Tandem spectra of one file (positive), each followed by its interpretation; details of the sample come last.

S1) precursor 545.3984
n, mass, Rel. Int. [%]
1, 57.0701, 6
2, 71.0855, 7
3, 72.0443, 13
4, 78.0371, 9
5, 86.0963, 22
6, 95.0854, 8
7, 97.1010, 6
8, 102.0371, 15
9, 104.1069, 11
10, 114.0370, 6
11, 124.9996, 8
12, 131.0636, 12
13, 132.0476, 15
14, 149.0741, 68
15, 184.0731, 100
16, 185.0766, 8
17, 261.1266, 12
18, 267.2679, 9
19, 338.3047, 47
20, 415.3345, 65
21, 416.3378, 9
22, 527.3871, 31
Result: Mass differences fit H2O to 527.3871. By mass alone: 104.1069 C5H14NO+, 97.1010 C7H13+, 95.0854 C7H11+, 86.0963 C5H12N+, 72.0443 C3H6NO+, 71.0855 C5H11+, 57.0701 C4H9+. Candidate ion formulas, none certain: C29H57N2O5S+ 0.20. Retention time: 524 s.

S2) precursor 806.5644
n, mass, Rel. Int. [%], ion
1, 67.0543, 10, C5H7+
2, 69.0699, 6, C5H9+
3, 71.0729, 4, 
4, 81.0698, 11, C6H9+
5, 83.0854, 5, C6H11+
6, 86.0963, 46, C5H12N+
7, 93.0698, 4, 
8, 95.0490, 4, C6H7O+
9, 95.0854, 10, C7H11+
10, 97.1011, 4, 
11, 109.1010, 5, C8H13+
12, 121.1010, 4, 
13, 135.1166, 3, 
14, 146.9815, 100, C2H5NaO4P+
15, 184.0731, 21, 
16, 188.0080, 5, C4H8NNaO4P+
17, 601.5178, 10, 
18, 623.4991, 33, 
19, 624.5024, 8, 
20, 747.4913, 21, C41H73NaO8P+ (C3H9N lost)
21, 748.4934, 6, 
22, 806.5649, 26, C44H82NNaO8P+ (precursor)
Result: Likely formula C44H82NO8P ([M+Na]+, ion C44H82NNaO8P+). Retention time: 514 s.

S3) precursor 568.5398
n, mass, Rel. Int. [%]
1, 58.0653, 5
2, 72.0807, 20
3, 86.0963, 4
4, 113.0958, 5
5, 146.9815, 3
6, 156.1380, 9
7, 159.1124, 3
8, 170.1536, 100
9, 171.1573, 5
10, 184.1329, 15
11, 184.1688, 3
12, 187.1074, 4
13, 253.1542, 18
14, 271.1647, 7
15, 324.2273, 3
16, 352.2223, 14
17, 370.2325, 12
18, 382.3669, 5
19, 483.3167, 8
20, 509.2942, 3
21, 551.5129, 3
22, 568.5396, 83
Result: Candidate ion formulas, none certain: C34H70N3O3+ 0.82. If right, neutral C34H69N3O3, [M+H]+. Assuming C34H70N3O3+: peaks explained: 382.3669 C24H48NO2+, 187.1074 C8H15N2O3+, 184.1329 C10H18NO2+, 170.1536 C10H20NO+, 156.1380 C9H18NO+, 113.0958 C7H13O+, 86.0963 C5H12N+, 72.0807 C4H10N+, 58.0653 C3H8N+. Retention time: 516 s.

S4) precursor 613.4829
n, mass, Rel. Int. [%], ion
1, 67.0543, 27, C5H7+
2, 69.0699, 17, C5H9+
3, 79.0542, 11, C6H7+
4, 81.0698, 34, C6H9+
5, 83.0854, 13, C6H11+
6, 93.0698, 19, C7H9+
7, 95.0854, 32, C7H11+
8, 105.0698, 12, C8H9+
9, 107.0854, 15, C8H11+
10, 109.1011, 18, C8H13+
11, 119.0853, 14, C9H11+
12, 121.1010, 14, C9H13+
13, 123.1167, 10, C9H15+
14, 131.0853, 10, C10H11+
15, 133.1010, 13, C10H13+
16, 135.1167, 12, C10H15+
17, 145.1010, 12, C11H13+
18, 147.1166, 11, C11H15+
19, 161.1322, 13, C12H17+
20, 277.2159, 23, C18H29O2+
21, 521.4351, 10, C36H57O2+ (C3H8O3 lost)
22, 613.4840, 100, C39H65O5+ (precursor)
Result: Best ion formula, uncertain: C39H65O5+. A better scan would help confirm this. Retention time: 529 s.

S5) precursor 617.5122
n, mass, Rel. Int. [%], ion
1, 55.0545, 16, C4H7+
2, 67.0543, 53, C5H7+
3, 69.0699, 33, C5H9+
4, 79.0541, 15, C6H7+
5, 81.0698, 74, C6H9+
6, 83.0854, 32, C6H11+
7, 93.0698, 28, C7H9+
8, 95.0854, 74, C7H11+
9, 97.1011, 23, C7H13+
10, 107.0854, 27, C8H11+
11, 109.1011, 46, C8H13+
12, 119.0854, 15, C9H11+
13, 121.1010, 38, C9H13+
14, 123.1167, 26, C9H15+
15, 133.1010, 16, C10H13+
16, 135.1167, 34, C10H15+
17, 149.1323, 20, C11H17+
18, 261.2209, 36, C18H29O+
19, 335.2574, 35, C21H35O3+
20, 339.2887, 54, C21H39O3+
21, 599.5025, 23, C39H67O4+ (H2O lost)
22, 617.5129, 100, C39H69O5+ (precursor)
Result: Best ion formula, uncertain: C39H69O5+. Retention time: 529 s.

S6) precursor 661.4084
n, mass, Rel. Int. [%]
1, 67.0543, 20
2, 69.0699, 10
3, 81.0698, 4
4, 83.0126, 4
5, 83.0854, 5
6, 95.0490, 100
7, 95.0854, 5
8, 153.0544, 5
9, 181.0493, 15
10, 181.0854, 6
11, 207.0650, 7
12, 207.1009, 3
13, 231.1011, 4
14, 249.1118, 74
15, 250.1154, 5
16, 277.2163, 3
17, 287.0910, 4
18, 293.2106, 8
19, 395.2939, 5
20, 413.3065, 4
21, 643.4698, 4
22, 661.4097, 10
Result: Candidate ion formulas, none certain: C41H57O7+ 0.75. If right, neutral C41H56O7, [M+H]+. Assuming C41H57O7+: fragment formulas: 395.2939 C27H39O2+, 293.2106 C18H29O3+, 287.0910 C16H15O5+, 249.1118 C14H17O4+, 207.0650 C11H11O4+, 181.0854 C10H13O3+, 181.0493 C9H9O4+, 153.0544 C8H9O3+, 95.0854 C7H11+, 95.0490 C6H7O+, 83.0854 C6H11+, 81.0698 C6H9+, 69.0699 C5H9+, 67.0543 C5H7+. Retention time: 525 s.

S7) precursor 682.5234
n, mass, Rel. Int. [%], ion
1, 67.0543, 77, C5H7+
2, 69.0699, 40, C5H9+
3, 79.0541, 25, C6H7+
4, 81.0698, 89, C6H9+
5, 83.0854, 34, C6H11+
6, 93.0698, 42, C7H9+
7, 95.0490, 49, C6H7O+
8, 95.0854, 100, C7H11+
9, 99.0803, 26, C6H11O+
10, 107.0854, 31, C8H11+
11, 109.1011, 65, C8H13+
12, 121.1011, 39, C9H13+
13, 123.0803, 40, C8H11O+
14, 133.1010, 26, C10H13+
15, 135.1167, 32, C10H15+
16, 275.2004, 26, C18H27O2+
17, 291.1223, 39, C16H19O5+
18, 293.2109, 50, C18H29O3+
19, 337.2732, 59, C21H37O3+
20, 353.2681, 42, C21H37O4+
21, 435.1793, 32, 
22, 629.4760, 33, C39H65O6+ (2 H2O + NH3 lost)
Result: Best ion formula, uncertain: C39H72NO8+. Retention time: 528 s.

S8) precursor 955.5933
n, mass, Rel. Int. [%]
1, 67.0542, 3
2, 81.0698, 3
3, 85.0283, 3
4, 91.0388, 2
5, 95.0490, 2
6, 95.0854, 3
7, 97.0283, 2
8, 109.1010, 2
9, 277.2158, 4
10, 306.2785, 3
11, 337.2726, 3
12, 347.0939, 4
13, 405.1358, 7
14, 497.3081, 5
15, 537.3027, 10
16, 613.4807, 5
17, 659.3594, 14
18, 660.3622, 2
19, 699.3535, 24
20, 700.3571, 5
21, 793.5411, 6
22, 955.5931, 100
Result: Mass differences fit C6H10O5 to 793.5411. By mass alone: 109.1010 C8H13+, 97.0283 C5H5O2+, 95.0854 C7H11+, 95.0490 C6H7O+, 91.0388 C3H7O3+, 85.0283 C4H5O2+, 81.0698 C6H9+, 67.0542 C5H7+. Retention time: 528 s.

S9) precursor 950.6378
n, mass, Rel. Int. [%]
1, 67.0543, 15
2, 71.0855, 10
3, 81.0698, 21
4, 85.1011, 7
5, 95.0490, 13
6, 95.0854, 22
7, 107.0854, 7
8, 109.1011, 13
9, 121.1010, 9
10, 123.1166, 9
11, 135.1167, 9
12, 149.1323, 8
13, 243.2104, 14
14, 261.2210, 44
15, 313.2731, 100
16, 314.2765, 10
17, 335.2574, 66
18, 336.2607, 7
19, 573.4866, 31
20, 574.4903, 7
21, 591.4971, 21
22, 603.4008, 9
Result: By mass alone: 149.1323 C11H17+, 135.1167 C10H15+, 123.1166 C9H15+, 121.1010 C9H13+, 109.1011 C8H13+, 107.0854 C8H11+, 95.0854 C7H11+, 95.0490 C6H7O+, 85.1011 C6H13+, 81.0698 C6H9+, 71.0855 C5H11+, 67.0543 C5H7+. Retention time: 528 s.

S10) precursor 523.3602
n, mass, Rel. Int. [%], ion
1, 57.0337, 1, 
2, 57.0701, 2, C4H9+
3, 67.0543, 1, C5H7+
4, 69.0699, 1, 
5, 71.0855, 2, C5H11+
6, 81.0697, 1, C6H9+
7, 83.0854, 1, C6H11+
8, 85.1011, 1, C6H13+
9, 95.0490, 2, C6H7O+
10, 95.0854, 1, C7H11+
11, 97.1011, 1, C7H13+
12, 109.1011, 1, C8H13+
13, 121.1011, 1, 
14, 125.0960, 1, 
15, 189.1115, 1, C9H17O4+
16, 209.0781, 1, C9H14NaO4+
17, 211.0938, 17, C9H16NaO4+
18, 245.1380, 1, 
19, 267.1198, 6, C12H20NaO5+
20, 313.2731, 5, C19H37O3+
21, 314.2770, 1, 
22, 523.3604, 100, C28H52NaO7+ (precursor)
Result: Best ion formula, uncertain: C28H52NaO7+. Retention time: 514 s.

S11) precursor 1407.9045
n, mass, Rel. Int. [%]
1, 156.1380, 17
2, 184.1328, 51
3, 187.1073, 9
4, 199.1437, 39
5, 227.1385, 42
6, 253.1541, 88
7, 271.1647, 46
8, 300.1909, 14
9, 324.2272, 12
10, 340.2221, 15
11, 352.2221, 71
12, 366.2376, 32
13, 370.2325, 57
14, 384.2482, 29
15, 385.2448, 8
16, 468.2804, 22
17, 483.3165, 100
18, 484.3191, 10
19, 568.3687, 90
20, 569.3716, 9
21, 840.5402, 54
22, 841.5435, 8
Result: By mass alone: 156.1380 C9H18NO+. Retention time: 527 s.

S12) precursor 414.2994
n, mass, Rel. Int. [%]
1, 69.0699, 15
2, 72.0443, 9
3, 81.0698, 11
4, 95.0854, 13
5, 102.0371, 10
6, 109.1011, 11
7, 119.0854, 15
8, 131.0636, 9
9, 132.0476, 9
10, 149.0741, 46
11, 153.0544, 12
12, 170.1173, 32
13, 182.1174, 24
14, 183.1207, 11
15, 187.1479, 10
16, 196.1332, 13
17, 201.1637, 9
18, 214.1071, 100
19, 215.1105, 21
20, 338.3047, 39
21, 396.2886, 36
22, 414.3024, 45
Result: Likely formula C26H39NO3 ([M+H]+, ion C26H40NO3+). Retention time: 526 s.

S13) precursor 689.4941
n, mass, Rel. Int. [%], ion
1, 55.0545, 1, 
2, 67.0543, 3, C5H7+
3, 69.0698, 2, C5H9+
4, 81.0698, 2, C6H9+
5, 83.0854, 1, C6H11+
6, 93.0699, 1, 
7, 95.0490, 5, C6H7O+
8, 95.0854, 2, C7H11+
9, 97.1010, 1, 
10, 107.0854, 1, 
11, 109.1011, 1, C8H13+
12, 121.1010, 1, 
13, 319.2238, 1, 
14, 335.2185, 2, C18H32NaO4+
15, 337.2338, 2, C18H34NaO4+
16, 337.2730, 4, C21H37O3+
17, 353.2291, 32, C18H34NaO5+
18, 354.2321, 3, 
19, 391.2448, 1, 
20, 409.2551, 11, C21H38NaO6+
21, 410.2574, 1, 
22, 689.4938, 100, C39H70NaO8+ (precursor)
Result: Best ion formula, uncertain: C39H70NaO8+. This ion alone may not settle the call. Retention time: 514 s.

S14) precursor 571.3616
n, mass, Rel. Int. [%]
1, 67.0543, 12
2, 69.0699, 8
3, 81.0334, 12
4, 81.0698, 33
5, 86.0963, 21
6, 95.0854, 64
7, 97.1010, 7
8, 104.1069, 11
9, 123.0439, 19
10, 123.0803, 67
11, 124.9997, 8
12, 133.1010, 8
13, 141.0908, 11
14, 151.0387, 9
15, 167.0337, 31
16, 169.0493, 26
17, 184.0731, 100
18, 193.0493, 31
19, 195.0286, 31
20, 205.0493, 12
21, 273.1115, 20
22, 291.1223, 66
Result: By mass alone: 169.0493 C8H9O4+, 141.0908 C8H13O2+, 133.1010 C10H13+, 123.0803 C8H11O+, 123.0439 C7H7O2+, 104.1069 C5H14NO+, 97.1010 C7H13+, 95.0854 C7H11+, 86.0963 C5H12N+, 81.0698 C6H9+, 81.0334 C5H5O+, 69.0699 C5H9+, 67.0543 C5H7+. Retention time: 520 s.

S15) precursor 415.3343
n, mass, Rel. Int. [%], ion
1, 57.0701, 11, C4H9+
2, 71.0855, 10, C5H11+
3, 72.0443, 20, C3H6NO+
4, 78.0371, 15, C2H8NS+
5, 81.0698, 8, C6H9+
6, 83.0854, 7, C6H11+
7, 85.1010, 8, C6H13+
8, 95.0854, 12, C7H11+
9, 97.1011, 7, C7H13+
10, 102.0371, 24, C4H8NS+
11, 109.1010, 8, C8H13+
12, 114.0370, 9, C5H8NS+
13, 131.0636, 19, C5H11N2S+
14, 132.0476, 22, C5H10NOS+
15, 149.0741, 100, C5H13N2OS+
16, 170.1172, 9, C9H16NO2+
17, 214.1070, 27, 
18, 267.2679, 14, C18H35O+
19, 296.2941, 7, C19H38NO+
20, 338.3047, 65, C21H40NO2+ (C2H7NS lost)
21, 339.3078, 8, 
22, 415.3371, 40, C23H47N2O2S+ (precursor)
Result: Best ion formula, uncertain: C23H47N2O2S+. Retention time: 524 s.
Chance of each structure for C23H46N2O2S [M+H]+: CCCCCCCCCCCCCCCCCC(=O)NCCC(=O)NCCS (in silico) 13% | something else 87%

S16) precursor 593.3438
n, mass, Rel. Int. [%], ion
1, 95.0853, 1, 
2, 191.0312, 2, 
3, 313.1040, 100, C16H18NaO5+
4, 314.1076, 9, 
5, 354.1303, 4, 
6, 593.3437, 84, C34H50NaO7+ (precursor)
Result: Likely formula C34H50O7 ([M+Na]+, ion C34H50NaO7+). Retention time: 521 s.

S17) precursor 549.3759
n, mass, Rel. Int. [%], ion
1, 57.0701, 1, C4H9+
2, 67.0543, 6, C5H7+
3, 69.0699, 3, C5H9+
4, 81.0698, 3, C6H9+
5, 83.0854, 2, C6H11+
6, 93.0697, 1, C7H9+
7, 95.0490, 14, C6H7O+
8, 95.0854, 3, C7H11+
9, 97.1011, 2, C7H13+
10, 107.0853, 1, C8H11+
11, 109.1010, 2, C8H13+
12, 121.1010, 2, C9H13+
13, 135.1166, 1, C10H15+
14, 181.0491, 1, C9H9O4+
15, 209.0780, 3, C9H14NaO4+
16, 211.0938, 29, C9H16NaO4+
17, 212.0968, 1, 
18, 267.1199, 5, C12H20NaO5+
19, 339.2885, 8, C21H39O3+
20, 340.2924, 1, 
21, 531.4066, 1, 
22, 549.3765, 100, C30H54NaO7+ (precursor)
Result: Best ion formula, uncertain: C30H54NaO7+. Retention time: 518 s.

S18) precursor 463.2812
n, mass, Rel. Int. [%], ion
1, 57.0701, 3, C4H9+
2, 67.0543, 3, C5H7+
3, 69.0698, 3, C5H9+
4, 71.0855, 2, C5H11+
5, 81.0698, 6, C6H9+
6, 83.0854, 2, C6H11+
7, 93.0697, 3, C7H9+
8, 95.0490, 3, C6H7O+
9, 95.0854, 5, C7H11+
10, 107.0854, 2, C8H11+
11, 109.1011, 3, C8H13+
12, 121.1010, 3, C9H13+
13, 133.1009, 2, C10H13+
14, 135.1166, 3, C10H15+
15, 149.1322, 2, C11H17+
16, 177.0907, 5, C11H13O2+
17, 355.2234, 18, C21H32NaO3+
18, 356.2274, 2, 
19, 396.2501, 2, 
20, 422.3624, 3, 
21, 445.3679, 3, 
22, 463.2803, 100, C28H40NaO4+ (precursor)
Result: Likely formula C28H40O4 ([M+Na]+, ion C28H40NaO4+). A better scan would help confirm this. Retention time: 523 s.
Chance of each structure for C28H40O4 [M+Na]+: Jiangxienone, CC(C)C(C)C=CC(C)C1CCC2C(=CC(=O)OC3(C)CCC=CC3=O)C(=O)CCC21C 25% | CCCCCC=CCC1OC1C=CC(CC=CCCCC(=O)OC)OCc1ccccc1 5% | C=CC1(C)CC(O)C2(C)C(C)CCC3(CCC(=O)C32)C(C)C1OCOCc1ccccc1 3% | something else 67%

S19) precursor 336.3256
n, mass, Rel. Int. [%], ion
1, 55.0545, 25, C4H7+
2, 57.0701, 21, C4H9+
3, 67.0543, 52, C5H7+
4, 69.0699, 64, C5H9+
5, 81.0698, 94, C6H9+
6, 83.0854, 61, C6H11+
7, 93.0698, 25, C7H9+
8, 95.0854, 100, C7H11+
9, 97.1011, 49, C7H13+
10, 107.0854, 21, C8H11+
11, 109.1011, 61, C8H13+
12, 111.1167, 17, C8H15+
13, 121.1010, 33, C9H13+
14, 123.1167, 36, C9H15+
15, 133.1011, 18, C10H13+
16, 135.1167, 28, C10H15+
17, 149.1322, 19, C11H17+
18, 182.0809, 31, 
19, 196.1119, 38, 
20, 301.2884, 26, C22H37+ (H2O + NH3 lost)
21, 319.2989, 79, C22H39O+ (NH3 lost)
22, 336.3254, 42, C22H42NO+ (precursor)
Result: Tentatively the lipid FA 22:2 amide (C22H41NO, [M+H]+). Retention time: 526 s.

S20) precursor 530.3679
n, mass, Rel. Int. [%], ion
1, 67.0543, 9, C5H7+
2, 72.0807, 11, 
3, 81.0698, 11, C6H9+
4, 95.0854, 9, C7H11+
5, 135.0803, 7, C9H11O+
6, 153.0543, 12, C8H9O3+
7, 161.0595, 18, C10H9O2+
8, 163.0751, 43, C10H11O2+
9, 179.0700, 20, C10H11O3+
10, 181.0493, 80, C9H9O4+
11, 181.0848, 13, C10H13O3+
12, 191.0701, 9, C11H11O3+
13, 207.0649, 44, C11H11O4+
14, 209.0805, 40, C11H13O4+
15, 225.0753, 24, C11H13O5+
16, 235.0597, 29, C12H11O5+
17, 253.0702, 100, C12H13O6+
18, 263.1270, 18, C15H19O4+
19, 281.1376, 8, C15H21O5+
20, 309.1327, 42, 
21, 383.2054, 10, 
22, 439.2682, 19, 
Result: Likely formula C28H48O8 ([M+NH4]+, ion C28H52NO8+). Retention time: 522 s.

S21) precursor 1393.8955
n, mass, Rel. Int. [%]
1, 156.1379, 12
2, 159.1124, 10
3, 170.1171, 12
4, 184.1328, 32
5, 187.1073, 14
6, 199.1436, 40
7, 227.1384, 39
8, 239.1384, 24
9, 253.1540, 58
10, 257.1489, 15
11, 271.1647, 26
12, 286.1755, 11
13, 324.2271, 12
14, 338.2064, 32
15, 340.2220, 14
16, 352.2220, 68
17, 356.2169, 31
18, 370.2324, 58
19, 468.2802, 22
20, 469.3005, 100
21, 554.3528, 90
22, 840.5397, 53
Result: By mass alone: 170.1171 C9H16NO2+, 159.1124 C7H15N2O2+, 156.1379 C9H18NO+. Retention time: 519 s.

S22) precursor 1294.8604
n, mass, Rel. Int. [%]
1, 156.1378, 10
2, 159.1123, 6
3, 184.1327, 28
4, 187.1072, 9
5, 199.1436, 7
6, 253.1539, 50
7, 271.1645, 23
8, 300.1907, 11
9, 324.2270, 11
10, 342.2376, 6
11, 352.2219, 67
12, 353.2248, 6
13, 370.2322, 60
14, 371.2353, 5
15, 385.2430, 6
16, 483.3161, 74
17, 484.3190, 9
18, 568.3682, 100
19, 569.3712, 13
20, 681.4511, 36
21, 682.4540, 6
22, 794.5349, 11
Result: By mass alone: 159.1123 C7H15N2O2+, 156.1378 C9H18NO+. Retention time: 515 s.

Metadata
Study organism: Alternaria
MS platform: Q Exactive
Material: fungal culture extract
Time: 3 weeks
Extract: ethyl acetate
Method: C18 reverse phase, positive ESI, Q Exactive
Project: Chemical and Genetic Fungal Diversity
Keywords: LCMS, ALTERNARIA
Repository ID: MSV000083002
